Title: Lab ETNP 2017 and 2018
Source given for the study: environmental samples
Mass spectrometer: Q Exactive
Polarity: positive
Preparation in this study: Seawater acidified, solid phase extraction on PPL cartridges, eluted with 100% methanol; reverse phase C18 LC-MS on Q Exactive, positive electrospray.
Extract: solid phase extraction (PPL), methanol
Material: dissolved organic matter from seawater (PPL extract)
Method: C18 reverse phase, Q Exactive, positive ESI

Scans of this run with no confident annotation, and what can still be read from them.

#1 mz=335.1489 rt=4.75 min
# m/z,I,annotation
89.0598,33,C4H9O2+
133.0861,18,C6H13O3+
171.1174,15,C13H15+
173.0962,15,C12H13O+
197.1333,13,C15H17+
199.1119,13,C14H15O+
201.0910,13,C13H13O2+
215.1070,13,C14H15O2+
225.1279,18,C16H17O+
229.1227,17,C15H17O2+
243.1382,17,C16H19O2+ loss of C2H4O4
271.1334,32,C17H19O3+ loss of CH2O2 + H2O
289.1071,16,C16H17O5+ loss of C2H6O
289.1443,28,C17H21O4+ loss of CH2O2
299.1283,19,C18H19O4+ loss of 2 H2O
317.1007,16,
317.1400,45,
335.1502,100,precursor
Which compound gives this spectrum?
Ion C18H23O6+, likely [M+H]+ of C18H22O6; structure open. Estimated probability 0.86.

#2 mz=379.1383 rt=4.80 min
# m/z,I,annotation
159.0807,34,C11H11O+
187.1123,43,C13H15O+
213.1271,33,C15H17O+
215.1076,44,C14H15O2+
229.1228,44,C15H17O2+
243.1389,38,C16H19O2+
253.1224,34,C17H17O2+
255.1386,43,C17H19O2+
257.1175,59,C16H17O3+
271.1331,77,C17H19O3+
275.1283,35,C16H19O4+
289.1440,48,C17H21O4+ loss of C2H2O4
299.1285,57,C18H19O4+ loss of CH4O4
303.1244,37,
317.1397,89,
335.1490,63,C18H23O6+ loss of CO2
345.1340,100,
363.1455,95,
Annotation?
Tentative composition C19H23O8+. Estimated probability 0.75.

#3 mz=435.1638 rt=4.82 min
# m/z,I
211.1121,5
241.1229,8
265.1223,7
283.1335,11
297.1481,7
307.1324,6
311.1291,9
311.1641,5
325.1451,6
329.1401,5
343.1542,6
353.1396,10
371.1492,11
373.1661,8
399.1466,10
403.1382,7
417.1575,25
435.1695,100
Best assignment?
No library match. Formula: undetermined. Precursor loses CH4O to 403.1382, CH2O2 + H2O to 371.1492.

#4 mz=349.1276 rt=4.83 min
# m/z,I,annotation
171.1170,10,C13H15+
187.1122,7,C13H15O+
197.0960,8,C14H13O+
215.1066,8,C14H15O2+
229.1221,11,C15H17O2+
243.1015,8,C15H15O3+
243.1389,9,C16H19O2+
257.1179,9,C16H17O3+ loss of C2H4O4
267.1385,8,
285.1135,12,
285.1488,16,
303.1242,17,
303.1601,13,
313.1446,11,
331.0912,15,
331.1193,12,
331.1502,17,
349.1271,100,precursor
What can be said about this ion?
Ion C18H21O7+, likely [M+H]+ of C18H20O7; structure open. Estimated probability 0.78.

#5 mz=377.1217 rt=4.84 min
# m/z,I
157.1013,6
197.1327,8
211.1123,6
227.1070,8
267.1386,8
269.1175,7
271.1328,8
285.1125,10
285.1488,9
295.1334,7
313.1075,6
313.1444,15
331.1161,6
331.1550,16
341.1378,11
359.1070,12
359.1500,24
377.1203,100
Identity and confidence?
Tentative composition C17H22NaO8+. Another ion of the same compound would help confirm this.

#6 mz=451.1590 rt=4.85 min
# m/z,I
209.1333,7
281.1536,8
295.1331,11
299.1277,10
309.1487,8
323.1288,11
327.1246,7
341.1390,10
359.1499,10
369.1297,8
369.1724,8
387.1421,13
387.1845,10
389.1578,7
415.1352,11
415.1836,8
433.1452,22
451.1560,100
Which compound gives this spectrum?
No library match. Formula: undetermined. Precursor loses HCl to 415.1836, CH2O2 + H2O to 387.1421.

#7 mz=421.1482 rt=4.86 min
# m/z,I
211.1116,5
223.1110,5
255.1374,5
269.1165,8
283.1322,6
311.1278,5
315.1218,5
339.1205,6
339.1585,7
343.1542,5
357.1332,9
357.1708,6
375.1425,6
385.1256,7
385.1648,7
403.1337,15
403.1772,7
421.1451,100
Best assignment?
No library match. Formula: undetermined. Precursor loses CH2O2 to 375.1425, CH2O2 + H2O to 357.1332.

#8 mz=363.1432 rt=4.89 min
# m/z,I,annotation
157.1016,8,C12H13+
185.0966,7,C13H13O+
225.1273,9,C16H17O+
229.1228,8,C15H17O2+
239.1073,8,C16H15O2+
243.1384,7,C16H19O2+
257.1160,10,
271.1335,10,C17H19O3+ loss of C2H4O4
271.1693,7,
299.1281,14,C18H19O4+ loss of CH2O2 + H2O
299.1646,9,
303.1237,7,C17H19O5+ loss of C2H4O2
317.1399,17,
327.1229,9,C19H19O5+ loss of 2 H2O
327.1601,10,
345.1338,24,C19H21O6+ loss of H2O
345.1720,12,
363.1430,100,precursor
What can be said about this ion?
Ion C19H23O7+, likely [M+H]+ of C19H22O7; structure open. Estimated probability 0.88.

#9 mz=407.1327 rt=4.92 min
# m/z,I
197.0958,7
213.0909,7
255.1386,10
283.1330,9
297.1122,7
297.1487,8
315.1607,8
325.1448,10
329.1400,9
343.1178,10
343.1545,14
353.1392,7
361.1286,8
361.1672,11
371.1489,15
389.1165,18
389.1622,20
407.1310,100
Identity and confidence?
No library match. Formula: undetermined. Precursor loses CH2O2 to 361.1286, CH2O2 + H2O to 343.1178.

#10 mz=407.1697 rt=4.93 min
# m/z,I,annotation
157.1015,11,C12H13+
171.1166,11,C13H15+
241.1226,10,C16H17O2+
269.1537,10,C18H21O2+
283.1339,10,C18H19O3+
297.1131,10,C18H17O4+
297.1486,10,C19H21O3+
311.1281,10,C19H19O4+ loss of C2H8O4
315.1594,11,C19H23O4+ loss of C2H4O4
325.1442,15,C20H21O4+ loss of CH6O4
343.1173,16,C19H19O6+ loss of C2H8O2
343.1551,24,C20H23O5+ loss of CH2O2 + H2O
345.1306,12,
361.1662,13,
371.1501,14,C21H23O6+ loss of 2 H2O
389.1161,19,
389.1650,27,
407.1708,100,precursor
Identity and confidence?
Ion C21H27O8+, likely [M+H]+ of C21H26O8; structure open. Estimated probability 0.75.

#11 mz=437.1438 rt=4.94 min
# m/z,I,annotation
161.0961,41,C11H13O+
175.0756,42,C11H11O2+
227.1068,40,C15H15O2+
283.1341,42,C18H19O3+
285.1126,42,C17H17O4+
299.1287,44,C18H19O4+
309.1493,51,
327.1229,40,C19H19O5+
327.1603,53,
337.1443,42,
355.1553,79,
373.1275,52,C20H21O7+ loss of CH2O2 + H2O
373.1670,100,
375.1426,41,
383.1519,52,
401.1602,67,
419.1315,61,
419.1737,75,
Annotation?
Tentative composition C21H25O10+. A better scan would help confirm this. Estimated probability 0.76.

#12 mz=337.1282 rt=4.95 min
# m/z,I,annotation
157.1015,18,C12H13+
199.1116,19,C14H15O+
203.1070,24,C13H15O2+
215.1071,18,C14H15O2+
217.0870,18,C13H13O3+
217.1215,21,C14H17O2+
227.1063,20,C15H15O2+
231.1017,19,C14H15O3+
245.1166,25,C15H17O3+ loss of C2H4O4
255.1375,25,
273.1145,33,
273.1479,40,
291.1236,30,C16H19O5+ loss of CH2O2
301.1077,20,C17H17O5+ loss of 2 H2O
301.1447,29,
319.1181,39,C17H19O6+ loss of H2O
319.1557,41,
337.1269,100,precursor
What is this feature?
The ion is C17H21O7+. Estimated probability 0.98.

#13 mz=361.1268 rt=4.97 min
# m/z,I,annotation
145.1014,5,C11H13+
157.1013,5,C12H13+
173.0967,5,C12H13O+
185.0969,4,C13H13O+
241.1230,6,C16H17O2+
255.1378,5,C17H19O2+
269.1186,4,
269.1540,6,
283.1341,4,C18H19O3+ loss of CH2O4
297.1128,5,C18H17O4+ loss of CH2O2 + H2O
297.1499,9,
301.1476,4,
315.1222,7,C18H19O5+ loss of CH2O2
315.1594,8,
325.1432,6,
343.1168,8,C19H19O6+ loss of H2O
343.1564,13,
361.1265,100,precursor
Identity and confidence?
Tentative composition C19H21O7+. Another ion of the same compound would help confirm this. Estimated probability 0.66.

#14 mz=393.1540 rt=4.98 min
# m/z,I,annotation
159.0809,7,C11H11O+
171.1170,7,C13H15+
223.1121,7,C16H15O+
241.1227,8,C16H17O2+
255.1018,8,C16H15O3+
259.1330,8,C16H19O3+
269.1176,15,C17H17O3+
283.1336,12,C18H19O3+
287.1282,8,C17H19O4+
301.1447,12,C18H21O4+ loss of C2H4O4
311.1282,13,C19H19O4+ loss of CH6O4
315.1239,7,C18H19O5+ loss of C2H6O3
329.1390,19,C19H21O5+ loss of CH2O2 + H2O
331.1526,8,
347.1499,16,C19H23O6+ loss of CH2O2
357.1342,15,C20H21O6+ loss of 2 H2O
375.1456,26,
393.1537,100,precursor
Which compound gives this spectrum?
Ion C20H25O8+, likely [M+H]+ of C20H24O8; structure open. Estimated probability 0.85.

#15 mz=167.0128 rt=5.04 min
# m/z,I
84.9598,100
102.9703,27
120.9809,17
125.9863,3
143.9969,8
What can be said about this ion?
Likely inorganic or metal-containing ion. Estimated probability 0.80.

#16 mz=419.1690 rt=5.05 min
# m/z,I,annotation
119.0856,6,C9H11+
207.1168,4,C16H15+
267.1383,6,C18H19O2+
285.1492,7,C18H21O3+
295.1332,5,C19H19O3+
309.1487,5,C20H21O3+
327.1232,5,C19H19O5+ loss of C3H8O3
327.1588,4,C20H23O4+ loss of C2H4O4
341.1390,5,C20H21O5+ loss of C2H6O3
355.1546,8,C21H23O5+ loss of CH2O2 + H2O
357.1696,4,C21H25O5+ loss of CH2O3
373.1652,8,C21H25O6+ loss of CH2O2
378.1565,6,
383.1085,4,
383.1516,5,
401.1163,5,
401.1619,17,
419.1690,100,precursor
Annotation?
Tentative composition C22H27O8+. A better scan would help confirm this. Estimated probability 0.72.

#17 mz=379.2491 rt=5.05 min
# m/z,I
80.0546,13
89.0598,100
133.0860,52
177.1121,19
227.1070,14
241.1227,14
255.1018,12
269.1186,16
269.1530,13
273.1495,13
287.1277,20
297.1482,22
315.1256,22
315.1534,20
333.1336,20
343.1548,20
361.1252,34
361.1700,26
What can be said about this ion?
Tentative composition C22H35O5+.

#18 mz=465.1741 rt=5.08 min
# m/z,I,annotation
107.0857,8,C8H11+
109.0646,10,C7H9O+
179.0724,8,
185.0960,8,C13H13O+
203.1077,8,C13H15O2+
217.0875,8,
225.1273,11,C16H17O+
269.1172,9,C17H17O3+
285.1118,8,C17H17O4+
295.1321,12,
299.1293,9,
313.1436,12,C19H21O4+
401.1615,17,
403.1744,11,C22H27O7+ loss of CH2O3
411.1468,11,
429.1535,14,C23H25O8+ loss of 2 H2O
447.1647,21,C23H27O9+ loss of H2O
465.1787,100,precursor
What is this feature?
Tentative composition C23H29O10+. A better scan would help confirm this. Estimated probability 0.78.

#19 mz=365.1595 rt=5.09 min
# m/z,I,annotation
171.1170,25,C13H15+
173.0960,28,C12H13O+
213.1272,24,C15H17O+
227.1069,23,C15H15O2+
231.1023,23,C14H15O3+
241.1227,30,C16H17O2+
255.1396,36,
273.1149,26,
273.1474,29,
283.1333,29,C18H19O3+ loss of CH6O4
301.1077,27,C17H17O5+ loss of C2H8O2
301.1441,63,C18H21O4+ loss of CH2O2 + H2O
319.1223,27,
319.1553,28,C18H23O5+ loss of CH2O2
329.1385,44,C19H21O5+ loss of 2 H2O
347.1119,25,
347.1504,61,
365.1601,100,precursor
What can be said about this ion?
Ion C19H25O7+, likely [M+H]+ of C19H24O7; structure open. Estimated probability 0.90.

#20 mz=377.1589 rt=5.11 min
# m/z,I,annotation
159.1171,5,C12H15+
183.1173,7,C14H15+
187.1120,6,C13H15O+
197.1328,5,C15H17+
211.1121,6,C15H15O+
215.1068,6,C14H15O2+
225.1271,6,C16H17O+
227.1076,6,C15H15O2+
267.1380,11,C18H19O2+
271.1336,10,C17H19O3+
285.1499,6,
295.1340,10,C19H19O3+ loss of CH6O4
313.1437,16,C19H21O4+ loss of CH2O2 + H2O
331.1566,14,
341.1401,7,
359.1125,8,
359.1506,20,
377.1592,100,precursor
What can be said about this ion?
Ion C20H25O7+, likely [M+H]+ of C20H24O7; structure open. Estimated probability 0.75.
Structure candidates for C20H24O7 [M+H]+, most likely first: Ailanthone, C=C1C(O)C2(O)OCC34C(CC5C(C)=CC(=O)C(O)C5(C)C23)OC(=O)CC14 (7%); CC1C(=O)OC2CC34C5CC(C(C)(C)C)C36CC(=O)OC6OC4(C(=O)O5)C21 (5%); Shinjudilactone, CC1=CC(=O)C(O)C2(C)C1CC1OC(=O)CC3C(C)C4(O)C(=O)OCC13C42 (5%); not listed (83%)

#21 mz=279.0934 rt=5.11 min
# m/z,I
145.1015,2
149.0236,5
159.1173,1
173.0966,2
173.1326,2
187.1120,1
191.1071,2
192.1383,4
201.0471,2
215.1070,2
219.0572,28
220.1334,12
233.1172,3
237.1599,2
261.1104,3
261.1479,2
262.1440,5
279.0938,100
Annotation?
Tentative composition C18H16OP+. A better scan would help confirm this.

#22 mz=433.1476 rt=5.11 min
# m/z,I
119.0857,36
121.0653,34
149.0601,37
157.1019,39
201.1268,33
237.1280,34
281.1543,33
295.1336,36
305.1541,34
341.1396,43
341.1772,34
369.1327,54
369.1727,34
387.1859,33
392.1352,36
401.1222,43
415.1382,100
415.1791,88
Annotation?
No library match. Formula: undetermined. Precursor loses H2O to 415.1382, CH4O to 401.1222, CH2O2 + H2O to 369.1327. Low-mass fragments fit 121.0653 C8H9O+, 119.0857 C9H11+.

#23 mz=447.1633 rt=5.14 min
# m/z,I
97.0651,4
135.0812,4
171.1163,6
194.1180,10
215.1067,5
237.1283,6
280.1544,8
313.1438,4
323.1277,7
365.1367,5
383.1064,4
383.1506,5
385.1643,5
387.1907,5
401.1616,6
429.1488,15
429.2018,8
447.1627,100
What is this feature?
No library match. Formula: undetermined. Low-mass fragments fit 97.0651 C6H9O+.

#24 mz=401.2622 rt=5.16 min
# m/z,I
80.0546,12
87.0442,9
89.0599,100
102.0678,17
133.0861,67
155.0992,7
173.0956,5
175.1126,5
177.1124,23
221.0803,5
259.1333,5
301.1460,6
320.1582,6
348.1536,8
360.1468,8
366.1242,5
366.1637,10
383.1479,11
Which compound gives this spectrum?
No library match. Formula: undetermined. Low-mass fragments fit 133.0861 C6H13O3+, 89.0599 C4H9O2+, 87.0442 C4H7O2+.

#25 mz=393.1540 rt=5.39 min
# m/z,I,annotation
171.1174,10,C13H15+
227.1063,8,C15H15O2+
241.1227,12,C16H17O2+
255.1386,9,C17H19O2+
269.1181,10,C17H17O3+
273.1486,9,C17H21O3+
283.1335,14,C18H19O3+
287.1279,8,C17H19O4+
301.1436,13,C18H21O4+ loss of C2H4O4
311.1275,9,C19H19O4+ loss of CH6O4
329.1389,19,C19H21O5+ loss of CH2O2 + H2O
329.1750,8,
331.1528,8,
333.1341,8,C18H21O6+ loss of C2H4O2
347.1479,17,
357.1309,15,
375.1415,30,
393.1527,100,precursor
Which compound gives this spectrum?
Tentative composition C20H25O8+. Estimated probability 0.83.
